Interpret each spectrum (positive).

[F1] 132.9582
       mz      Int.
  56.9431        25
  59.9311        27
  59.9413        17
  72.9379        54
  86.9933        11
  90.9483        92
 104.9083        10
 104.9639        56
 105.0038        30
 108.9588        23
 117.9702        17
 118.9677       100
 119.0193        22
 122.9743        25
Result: Likely inorganic or metal-containing ion. (p = 0.80).

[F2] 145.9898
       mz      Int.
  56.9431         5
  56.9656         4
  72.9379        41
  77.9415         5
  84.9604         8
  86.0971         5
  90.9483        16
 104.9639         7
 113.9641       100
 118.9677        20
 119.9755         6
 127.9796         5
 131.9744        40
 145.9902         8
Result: Likely inorganic or metal-containing ion. (p = 0.80).

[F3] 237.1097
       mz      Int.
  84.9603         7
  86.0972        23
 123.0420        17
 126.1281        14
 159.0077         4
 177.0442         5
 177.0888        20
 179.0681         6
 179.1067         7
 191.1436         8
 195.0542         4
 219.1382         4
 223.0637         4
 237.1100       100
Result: Precursor loses C2H4O2 to 177.0888.

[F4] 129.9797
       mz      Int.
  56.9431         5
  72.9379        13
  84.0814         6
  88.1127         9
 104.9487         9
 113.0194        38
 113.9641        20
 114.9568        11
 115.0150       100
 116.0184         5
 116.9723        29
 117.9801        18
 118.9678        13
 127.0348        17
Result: Likely inorganic or metal-containing ion. (p = 0.80).

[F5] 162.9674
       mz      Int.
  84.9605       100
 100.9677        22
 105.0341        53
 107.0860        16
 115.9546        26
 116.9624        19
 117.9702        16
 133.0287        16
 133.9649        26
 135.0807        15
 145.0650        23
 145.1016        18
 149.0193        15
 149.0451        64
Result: Likely inorganic or metal-containing ion. (p = 0.80).

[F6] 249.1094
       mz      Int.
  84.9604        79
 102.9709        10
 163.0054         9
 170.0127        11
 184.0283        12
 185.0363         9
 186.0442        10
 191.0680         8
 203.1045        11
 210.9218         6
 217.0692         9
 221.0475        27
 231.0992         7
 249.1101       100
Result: Tentative composition C12H18NaO4+. This spectrum alone may not be enough to confirm it.

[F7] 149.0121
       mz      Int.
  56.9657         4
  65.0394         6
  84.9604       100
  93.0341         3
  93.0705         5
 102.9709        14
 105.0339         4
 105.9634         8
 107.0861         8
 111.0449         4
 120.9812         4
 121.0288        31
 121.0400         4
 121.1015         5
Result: Precursor loses C2H6O to 102.9709.

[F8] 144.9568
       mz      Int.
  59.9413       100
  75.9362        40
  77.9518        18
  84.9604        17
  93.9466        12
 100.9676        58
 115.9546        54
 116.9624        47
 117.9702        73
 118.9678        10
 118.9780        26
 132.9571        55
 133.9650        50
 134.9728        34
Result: Likely inorganic or metal-containing ion. (p = 0.80).

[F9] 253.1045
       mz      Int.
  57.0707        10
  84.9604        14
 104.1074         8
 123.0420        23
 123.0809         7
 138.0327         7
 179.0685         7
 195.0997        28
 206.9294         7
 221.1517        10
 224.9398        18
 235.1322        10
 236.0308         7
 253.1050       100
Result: Tentative composition C11H18NaO5+. This spectrum alone may not be enough to confirm it.

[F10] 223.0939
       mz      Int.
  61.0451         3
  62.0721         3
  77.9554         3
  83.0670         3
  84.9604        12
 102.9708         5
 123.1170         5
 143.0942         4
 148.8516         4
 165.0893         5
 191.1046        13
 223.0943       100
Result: Tentative composition C10H16NaO4+.

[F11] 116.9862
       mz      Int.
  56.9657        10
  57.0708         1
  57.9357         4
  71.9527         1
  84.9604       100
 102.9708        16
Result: Likely inorganic or metal-containing ion. (p = 0.80).

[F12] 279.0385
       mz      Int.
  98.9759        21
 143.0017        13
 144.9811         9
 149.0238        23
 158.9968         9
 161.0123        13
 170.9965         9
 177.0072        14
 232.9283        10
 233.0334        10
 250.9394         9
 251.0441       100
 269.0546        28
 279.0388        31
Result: Probably not a sample metabolite as such: calcium adduct ion, CaC8H15O8+. (p = 0.87).

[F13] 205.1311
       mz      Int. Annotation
  57.0707         3   C4H9+
  84.9605        26
  90.9483         4
 102.9706         3
 107.0860         4  C8H11+
 115.9826         3
 149.0241         5
 177.0434        13
 178.1205        80 C9H17NNaO+
 190.9965        18
 194.8314         3
 195.0540         6
 196.1308         3
 205.1314       100 precursor
Result: Tentative composition C10H18N2NaO+. (p = 0.68).

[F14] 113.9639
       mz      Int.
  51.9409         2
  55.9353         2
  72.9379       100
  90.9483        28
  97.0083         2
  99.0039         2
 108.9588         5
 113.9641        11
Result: Probably not a sample metabolite as such: iron adduct ion, FeC2H4NO+. (p = 0.97).

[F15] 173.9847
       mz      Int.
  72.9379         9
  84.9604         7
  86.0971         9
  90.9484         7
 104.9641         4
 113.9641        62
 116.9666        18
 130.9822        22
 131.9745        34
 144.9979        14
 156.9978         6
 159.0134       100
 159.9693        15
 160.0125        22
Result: Likely inorganic or metal-containing ion. (p = 0.80).

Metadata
MS platform: Q Exactive
Preparation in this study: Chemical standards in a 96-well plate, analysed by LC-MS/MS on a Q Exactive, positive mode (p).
Run details: method: Q Exactive, positive mode, LC-MS/MS; run type: standard
Dataset: MSMS-Chooser - GNPS00006
